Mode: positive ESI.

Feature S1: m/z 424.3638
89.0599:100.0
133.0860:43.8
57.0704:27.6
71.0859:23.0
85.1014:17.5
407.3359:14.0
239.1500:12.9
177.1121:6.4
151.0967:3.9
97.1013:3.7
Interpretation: Peaks explained: 239.1500 C10H23O6+, 85.1014 C6H13+, 71.0859 C5H11+, 57.0704 C4H9+. [M+NH4]+ of C22H46O6; a weak lead is Laureth-5, CCCCCCCCCCCCOCCOCCOCCOCCOCCO or something close to it. Likely class: Organooxygen compounds. Observed at 5.9 min.
Chance of each structure for C22H46O6 [M+NH4]+: Laureth-5, CCCCCCCCCCCCOCCOCCOCCOCCOCCO, p=69%; CCCCCC(C)CCCCCOCCOCCOCCOCCOCCO, p=7%; CCCCCCCCC(C)CCOCCOCCOCCOCCOCCO, p=6%; CCCCCCC(C)CCCCOCCOCCOCCOCCOCCO, p=3%; something else, p=15%

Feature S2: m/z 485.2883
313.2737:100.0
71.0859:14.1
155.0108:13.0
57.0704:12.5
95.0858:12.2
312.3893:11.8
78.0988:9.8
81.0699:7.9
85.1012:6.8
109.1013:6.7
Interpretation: Peaks explained: 313.2737 C19H37O3+, 155.0108 C3H8O5P+, 95.0858 C7H11+, 81.0699 C6H9+, 71.0859 C5H11+, 57.0704 C4H9+. Tentatively the lipid LPG 16:0 (C22H45O9P, [M+H]+). Observed at 5.2 min.

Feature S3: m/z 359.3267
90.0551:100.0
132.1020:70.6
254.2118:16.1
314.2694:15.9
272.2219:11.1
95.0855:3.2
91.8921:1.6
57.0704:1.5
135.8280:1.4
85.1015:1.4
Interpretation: Neutral losses: C2H7N to 314.2694. C20H43N2O3+; most likely C20H39NO3 as [M+NH4]+. No structure assigned. Likely class: Carboxylic acids and derivatives. Observed at 6.2 min.

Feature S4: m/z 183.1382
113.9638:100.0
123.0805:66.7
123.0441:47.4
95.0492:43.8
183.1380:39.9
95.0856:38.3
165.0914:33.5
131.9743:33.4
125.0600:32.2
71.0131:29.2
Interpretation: Main product ions: 95.0856 C7H11+, 95.0492 C6H7O+. C11H19O2+; most likely C11H18O2 as [M+H]+. No structure assigned. Observed at 5.7 min.

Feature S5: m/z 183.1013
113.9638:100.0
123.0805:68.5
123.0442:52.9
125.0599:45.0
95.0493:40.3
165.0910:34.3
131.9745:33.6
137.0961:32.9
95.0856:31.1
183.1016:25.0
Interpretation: Neutral losses: H2O to 165.0910, CH2O2 to 137.0961. Fragments: 165.0910 C10H13O2+, 137.0961 C9H13O+, 125.0599 C7H9O2+, 123.0442 C7H7O2+, 95.0856 C7H11+, 95.0493 C6H7O+. C10H15O3+; most likely C10H14O3 as [M+H]+. No structure assigned. Observed at 5.5 min.

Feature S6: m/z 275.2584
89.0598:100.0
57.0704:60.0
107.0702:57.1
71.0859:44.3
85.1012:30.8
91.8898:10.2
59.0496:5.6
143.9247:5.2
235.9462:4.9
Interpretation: Fragment formulas: 107.0702 C4H11O3+, 85.1012 C6H13+, 71.0859 C5H11+, 57.0704 C4H9+. [M+H]+ of C16H34O3; a weak lead is 2-(2-dodecoxyethoxy)ethanol, CCCCCCCCCCCCOCCOCCO or something close to it. Likely class: Organooxygen compounds. Observed at 6.0 min.
Chance of each structure for C16H34O3 [M+H]+: 2-(2-dodecoxyethoxy)ethanol, CCCCCCCCCCCCOCCOCCO, p=61%; 3-dodecoxy-2-methoxypropan-1-ol, CCCCCCCCCCCCOCC(CO)OC, p=9%; something else, p=30%

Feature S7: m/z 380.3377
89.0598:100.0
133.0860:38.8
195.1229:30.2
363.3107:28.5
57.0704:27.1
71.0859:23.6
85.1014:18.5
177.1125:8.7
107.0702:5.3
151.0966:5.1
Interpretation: Neutral losses: NH3 to 363.3107. Fragments: 363.3107 C20H43O5+, 195.1229 C8H19O5+, 57.0704 C4H9+. Likely 3,6,9,12-Tetraoxatetracosan-1-ol, CCCCCCCCCCCCOCCOCCOCCOCCO or a close isomer (C20H42O5, [M+NH4]+). Likely class: Organooxygen compounds. Observed at 5.9 min.
Chance of each structure for C20H42O5 [M+NH4]+: 3,6,9,12-Tetraoxatetracosan-1-ol, CCCCCCCCCCCCOCCOCCOCCOCCO, p=80%; 2-[2-[2-[2-(5-methylundecoxy)ethoxy]ethoxy]ethoxy]ethanol, CCCCCCC(C)CCCCOCCOCCOCCOCCO, p=5%; something else, p=15%

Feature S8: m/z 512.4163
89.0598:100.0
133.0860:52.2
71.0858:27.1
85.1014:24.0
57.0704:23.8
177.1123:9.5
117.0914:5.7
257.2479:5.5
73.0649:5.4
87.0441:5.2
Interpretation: Fragments: 177.1123 C8H17O4+, 133.0860 C6H13O3+, 89.0598 C4H9O2+, 85.1014 C6H13+, 71.0858 C5H11+, 57.0704 C4H9+. [M+NH4]+ of C26H54O8; a weak lead is Dodecylheptaglycol, CCCCCCCCCCCCOCCOCCOCCOCCOCCOCCOCCO or something close to it. Likely class: Organooxygen compounds. Observed at 5.9 min.
Chance of each structure for C26H54O8 [M+NH4]+: Dodecylheptaglycol, CCCCCCCCCCCCOCCOCCOCCOCCOCCOCCOCCO, p=53%; something else, p=47%

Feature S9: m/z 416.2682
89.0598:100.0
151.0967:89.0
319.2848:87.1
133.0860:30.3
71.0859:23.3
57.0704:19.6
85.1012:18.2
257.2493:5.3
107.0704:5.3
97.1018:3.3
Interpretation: Main product ions: 319.2848 C18H39O4+, 151.0967 C6H15O4+, 89.0598 C4H9O2+. [M+NH4]+ of C18H38O7S; a weak lead is 2-[2-(2-dodecoxyethoxy)ethoxy]ethyl hydrogen sulfate, CCCCCCCCCCCCOCCOCCOCCOS(=O)(=O)O or something close to it. Likely class: Organic sulfuric acids and derivatives. Observed at 5.2 min.
Chance of each structure for C18H38O7S [M+NH4]+: 2-[2-(2-dodecoxyethoxy)ethoxy]ethyl hydrogen sulfate, CCCCCCCCCCCCOCCOCCOCCOS(=O)(=O)O, p=69%; something else, p=31%

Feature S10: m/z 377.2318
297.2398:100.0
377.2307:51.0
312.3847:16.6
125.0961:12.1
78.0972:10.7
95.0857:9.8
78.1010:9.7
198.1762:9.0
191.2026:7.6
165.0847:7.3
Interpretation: Low-mass fragments fit 125.0961 C8H13O+, 95.0857 C7H11+. No confident formula. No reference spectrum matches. Observed at 5.1 min.

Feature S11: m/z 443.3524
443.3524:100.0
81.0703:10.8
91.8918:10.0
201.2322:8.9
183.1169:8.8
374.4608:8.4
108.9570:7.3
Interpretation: Fragments: 183.1169 C14H15+, 81.0703 C6H9+. C29H47O3+; most likely C29H46O3 as [M+H]+. No structure assigned. Observed at 6.4 min.

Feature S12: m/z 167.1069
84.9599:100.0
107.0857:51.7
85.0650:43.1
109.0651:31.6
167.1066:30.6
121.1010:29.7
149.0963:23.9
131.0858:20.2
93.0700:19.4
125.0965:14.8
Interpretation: Neutral losses: H2O to 149.0963, 2 H2O to 131.0858, CH2O2 to 121.1010, C2H4O2 to 107.0857. Main product ions: 109.0651 C7H9O+, 107.0857 C8H11+, 85.0650 C5H9O+. Composition C10H15O2+; not identified further. Observed at 5.0 min.

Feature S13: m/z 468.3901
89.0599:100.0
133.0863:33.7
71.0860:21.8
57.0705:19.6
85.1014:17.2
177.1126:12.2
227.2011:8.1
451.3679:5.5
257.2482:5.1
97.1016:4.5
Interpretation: Main product ions: 71.0860 C5H11+, 57.0705 C4H9+. [M+NH4]+ of C24H50O7; a weak lead is Hexaethylene glycol monododecyl ether, CCCCCCCCCCCCOCCOCCOCCOCCOCCOCCO or something close to it. Likely class: Organooxygen compounds. Observed at 5.3 min.
Chance of each structure for C24H50O7 [M+NH4]+: Hexaethylene glycol monododecyl ether, CCCCCCCCCCCCOCCOCCOCCOCCOCCOCCO, p=55%; something else, p=45%

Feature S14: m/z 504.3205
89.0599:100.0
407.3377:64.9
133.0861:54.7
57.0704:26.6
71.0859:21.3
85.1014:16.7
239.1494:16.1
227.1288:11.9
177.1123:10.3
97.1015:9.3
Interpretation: Assigned ions: 407.3377 C22H47O6+, 89.0599 C4H9O2+. Likely C12-alkyl-5-ethoxy-sulfate, CCCCCCCCCCCCOCCOCCOCCOCCOCCOS(=O)(=O)O or a close isomer (C22H46O9S, [M+NH4]+). Likely class: Organic sulfuric acids and derivatives. Observed at 5.3 min.
Chance of each structure for C22H46O9S [M+NH4]+: C12-alkyl-5-ethoxy-sulfate, CCCCCCCCCCCCOCCOCCOCCOCCOCCOS(=O)(=O)O, p=71%; something else, p=29%

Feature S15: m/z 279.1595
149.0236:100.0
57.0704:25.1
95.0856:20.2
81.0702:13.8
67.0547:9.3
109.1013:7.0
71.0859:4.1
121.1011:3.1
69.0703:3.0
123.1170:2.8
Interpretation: [M+H]+ of C16H22O4; a weak lead is Dibutyl phthalate, CCCCOC(=O)c1ccccc1C(=O)OCCCC or something close to it. Observed at 5.6 min.
Chance of each structure for C16H22O4 [M+H]+: Dibutyl phthalate, CCCCOC(=O)c1ccccc1C(=O)OCCCC, p=66%; Diisobutyl phthalate, CC(C)COC(=O)c1ccccc1C(=O)OCC(C)C, p=6%; something else, p=28%

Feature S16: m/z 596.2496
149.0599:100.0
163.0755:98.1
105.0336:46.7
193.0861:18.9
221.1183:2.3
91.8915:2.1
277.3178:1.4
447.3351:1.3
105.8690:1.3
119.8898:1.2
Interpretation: Fragment formulas: 193.0861 C11H13O3+, 163.0755 C10H11O2+, 149.0599 C9H9O2+, 105.0336 C7H5O+. C32H38NO10+; most likely C32H34O10 as [M+NH4]+. No structure assigned. Observed at 5.8 min.

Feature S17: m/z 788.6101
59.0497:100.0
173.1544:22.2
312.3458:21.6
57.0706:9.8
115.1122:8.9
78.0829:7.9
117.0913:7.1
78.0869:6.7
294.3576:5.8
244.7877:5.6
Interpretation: C40H86NO13+; most likely C40H82O13 as [M+NH4]+. No structure assigned. This scan alone may not settle the call. Observed at 6.4 min.
Chance of each structure for C40H82O13 [M+NH4]+: CCCCOCC(C)OCC(C)OCC(C)OCC(C)OCC(C)OCC(C)OCC(C)OCC(C)OCC(C)OCC(C)OCC(C)OCC(C)O, p=33%; CCCCOC(C)COC(C)COC(C)COC(C)COC(C)COC(C)COC(C)COC(C)COC(C)COC(C)COC(C)COC(C)CO, p=21%; something else, p=46%

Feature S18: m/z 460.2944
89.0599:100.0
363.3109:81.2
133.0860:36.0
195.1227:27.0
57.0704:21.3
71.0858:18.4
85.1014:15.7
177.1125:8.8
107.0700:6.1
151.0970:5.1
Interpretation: Assigned ions: 363.3109 C20H43O5+, 89.0599 C4H9O2+. Likely CCCCCCCCCCCCOCCOCCOCCOCCOS(=O)(=O)O or a close isomer (C20H42O8S, [M+NH4]+). Likely class: Organic sulfuric acids and derivatives. Observed at 5.2 min.
Chance of each structure for C20H42O8S [M+NH4]+: CCCCCCCCCCCCOCCOCCOCCOCCOS(=O)(=O)O, p=74%; something else, p=26%

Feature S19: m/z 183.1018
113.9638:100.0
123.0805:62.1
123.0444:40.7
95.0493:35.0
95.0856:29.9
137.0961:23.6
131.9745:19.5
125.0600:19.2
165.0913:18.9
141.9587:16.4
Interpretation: Neutral losses: H2O to 165.0913, CH2O2 to 137.0961. Peaks explained: 137.0961 C9H13O+, 123.0444 C7H7O2+, 95.0856 C7H11+, 95.0493 C6H7O+. C10H15O3+; most likely C10H14O3 as [M+H]+. No structure assigned. Observed at 6.1 min.

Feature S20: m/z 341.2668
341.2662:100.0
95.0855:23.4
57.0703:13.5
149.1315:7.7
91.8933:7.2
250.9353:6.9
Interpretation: Likely Triethylene Glycol Monododecyl Ether, CCCCCCCCCCCCOCCOCCOCCO or a close isomer (C18H38O4, [M+Na]+). Likely class: Organooxygen compounds. This ion alone may not settle the call. Observed at 6.0 min.

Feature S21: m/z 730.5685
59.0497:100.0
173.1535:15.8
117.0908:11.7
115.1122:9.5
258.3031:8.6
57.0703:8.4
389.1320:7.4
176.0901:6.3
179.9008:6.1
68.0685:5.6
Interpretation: Peaks explained: 173.1535 C10H21O2+, 117.0908 C6H13O2+, 59.0497 C3H7O+. C37H80NO12+; most likely C37H76O12 as [M+NH4]+. No structure assigned. Likely class: Organooxygen compounds. Observed at 6.2 min.
Chance of each structure for C37H76O12 [M+NH4]+: CCCCOCC(C)OCC(C)OCC(C)OCC(C)OCC(C)OCC(C)OCC(C)OCC(C)OCC(C)OCC(C)OCC(C)O, p=35%; CCCCOC(C)COC(C)COC(C)COC(C)COC(C)COC(C)COC(C)COC(C)COC(C)COC(C)COC(C)CO, p=20%; CCCCOCCCOCCCOCCCOCCCOCCCOCCCOCCCOCCCOCCCOCCCOCCCO, p=3%; something else, p=42%

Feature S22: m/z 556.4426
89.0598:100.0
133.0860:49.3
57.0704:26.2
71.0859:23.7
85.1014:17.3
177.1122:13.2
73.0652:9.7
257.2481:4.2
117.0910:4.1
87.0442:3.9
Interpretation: Fragment formulas: 133.0860 C6H13O3+, 89.0598 C4H9O2+, 71.0859 C5H11+, 57.0704 C4H9+. Likely Octaethylene glycol monododecyl ether, CCCCCCCCCCCCOCCOCCOCCOCCOCCOCCOCCOCCO or a close isomer (C28H58O9, [M+NH4]+). Likely class: Organooxygen compounds. Observed at 5.8 min.
Chance of each structure for C28H58O9 [M+NH4]+: Octaethylene glycol monododecyl ether, CCCCCCCCCCCCOCCOCCOCCOCCOCCOCCOCCOCCO, p=74%; something else, p=26%

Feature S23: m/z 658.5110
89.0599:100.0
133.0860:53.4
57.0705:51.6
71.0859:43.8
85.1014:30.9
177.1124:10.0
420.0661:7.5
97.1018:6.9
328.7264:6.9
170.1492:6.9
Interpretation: Fragment formulas: 133.0860 C6H13O3+, 89.0599 C4H9O2+. [M+NH4]+ of C33H68O11; a weak lead is C13-Alcohol-10-ethoxylate, CCCCCCCCCCCCCOCCOCCOCCOCCOCCOCCOCCOCCOCCOCCO or something close to it. Likely class: Organooxygen compounds. Observed at 5.7 min.
Chance of each structure for C33H68O11 [M+NH4]+: C13-Alcohol-10-ethoxylate, CCCCCCCCCCCCCOCCOCCOCCOCCOCCOCCOCCOCCOCCOCCO, p=38%; CC(C)CCCCCCCCCCOCCOCCOCCOCCOCCOCCOCCOCCOCCOCCO, p=4%; something else, p=58%

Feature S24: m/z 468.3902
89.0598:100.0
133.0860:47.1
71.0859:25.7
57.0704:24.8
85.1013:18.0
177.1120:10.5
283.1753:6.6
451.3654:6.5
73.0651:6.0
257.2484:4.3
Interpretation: Main product ions: 85.1013 C6H13+, 71.0859 C5H11+, 57.0704 C4H9+. [M+NH4]+ of C24H50O7; a weak lead is Hexaethylene glycol monododecyl ether, CCCCCCCCCCCCOCCOCCOCCOCCOCCOCCO or something close to it. Likely class: Organooxygen compounds. Observed at 5.9 min.
Chance of each structure for C24H50O7 [M+NH4]+: Hexaethylene glycol monododecyl ether, CCCCCCCCCCCCOCCOCCOCCOCCOCCOCCO, p=57%; something else, p=43%

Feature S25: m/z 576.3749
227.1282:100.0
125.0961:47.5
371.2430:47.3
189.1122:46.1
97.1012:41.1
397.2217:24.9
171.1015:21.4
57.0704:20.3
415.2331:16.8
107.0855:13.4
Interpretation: Fragment formulas: 371.2430 C20H35O6+, 227.1282 C12H19O4+, 189.1122 C9H17O4+, 125.0961 C8H13O+. Best ion formula, uncertain: C29H54NO10+. Observed at 5.7 min.

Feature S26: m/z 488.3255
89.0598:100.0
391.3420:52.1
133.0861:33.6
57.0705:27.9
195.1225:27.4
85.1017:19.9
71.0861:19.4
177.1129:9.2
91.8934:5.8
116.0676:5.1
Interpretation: [M+NH4]+ of C22H46O8S; a weak lead is CCCCCCCCCCCCCCOCCOCCOCCOCCOS(=O)(=O)O or something close to it. Likely class: Organic sulfuric acids and derivatives. Observed at 5.9 min.
Chance of each structure for C22H46O8S [M+NH4]+: CCCCCCCCCCCCCCOCCOCCOCCOCCOS(=O)(=O)O, p=64%; something else, p=36%

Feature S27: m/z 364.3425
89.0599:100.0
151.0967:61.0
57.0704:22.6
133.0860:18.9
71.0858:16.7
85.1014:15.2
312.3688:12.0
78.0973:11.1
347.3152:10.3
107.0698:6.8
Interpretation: Neutral losses: NH3 to 347.3152. Peaks explained: 151.0967 C6H15O4+, 71.0858 C5H11+, 57.0704 C4H9+. [M+NH4]+ of C20H42O4; a weak lead is 2-[2-(2-tetradecoxyethoxy)ethoxy]ethanol, CCCCCCCCCCCCCCOCCOCCOCCO or something close to it. Observed at 5.9 min.
Chance of each structure for C20H42O4 [M+NH4]+: 2-[2-(2-tetradecoxyethoxy)ethoxy]ethanol, CCCCCCCCCCCCCCOCCOCCOCCO, p=39%; something else, p=61%

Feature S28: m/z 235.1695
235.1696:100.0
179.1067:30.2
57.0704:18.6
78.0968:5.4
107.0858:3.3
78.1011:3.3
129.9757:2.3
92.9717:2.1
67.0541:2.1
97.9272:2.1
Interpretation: Neutral losses: C4H8 to 179.1067. Peaks explained: 179.1067 C11H15O2+, 107.0858 C8H11+, 67.0541 C5H7+, 57.0704 C4H9+. Likely 3,5-Ditert-butyl-4-hydroxybenzaldehyde, CC(C)(C)c1cc(C=O)cc(C(C)(C)C)c1O (C15H22O2, [M+H]+). Observed at 5.3 min.
Chance of each structure for C15H22O2 [M+H]+: 3,5-Ditert-butyl-4-hydroxybenzaldehyde, CC(C)(C)c1cc(C=O)cc(C(C)(C)C)c1O, p=85%; 3,5-Di-tert-butylsalicylaldehyde, CC(C)(C)c1cc(C=O)c(O)c(C(C)(C)C)c1, p=6%; something else, p=9%

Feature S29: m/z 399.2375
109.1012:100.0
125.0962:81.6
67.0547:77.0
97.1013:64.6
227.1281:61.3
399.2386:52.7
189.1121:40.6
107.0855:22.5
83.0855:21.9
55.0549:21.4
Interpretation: Assigned ions: 125.0962 C8H13O+, 109.1012 C8H13+, 67.0547 C5H7+. C21H35O7+; most likely C21H34O7 as [M+H]+. No structure assigned. Observed at 5.0 min.

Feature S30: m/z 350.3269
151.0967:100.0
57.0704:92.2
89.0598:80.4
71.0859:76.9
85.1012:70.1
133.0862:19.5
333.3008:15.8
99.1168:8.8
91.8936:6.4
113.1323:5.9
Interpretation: Neutral losses: NH3 to 333.3008. Peaks explained: 333.3008 C19H41O4+, 151.0967 C6H15O4+, 99.1168 C7H15+, 85.1012 C6H13+, 71.0859 C5H11+, 57.0704 C4H9+. [M+NH4]+ of C19H40O4; a weak lead is 2-[2-(2-tridecoxyethoxy)ethoxy]ethanol, CCCCCCCCCCCCCOCCOCCOCCO or something close to it. Likely class: Organooxygen compounds. Observed at 5.9 min.
Chance of each structure for C19H40O4 [M+NH4]+: 2-[2-(2-tridecoxyethoxy)ethoxy]ethanol, CCCCCCCCCCCCCOCCOCCOCCO, p=58%; 2-[2-[2-(11-methyldodecoxy)ethoxy]ethoxy]ethanol, CC(C)CCCCCCCCCCOCCOCCOCCO, p=7%; something else, p=35%

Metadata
Organism or sample type: Homo sapiens
Instrument: Q Exactive
Material: skin swab
Project: Pharm vs Control Skin study
Tags: Skin, Metabolomics, Drugs
Accession: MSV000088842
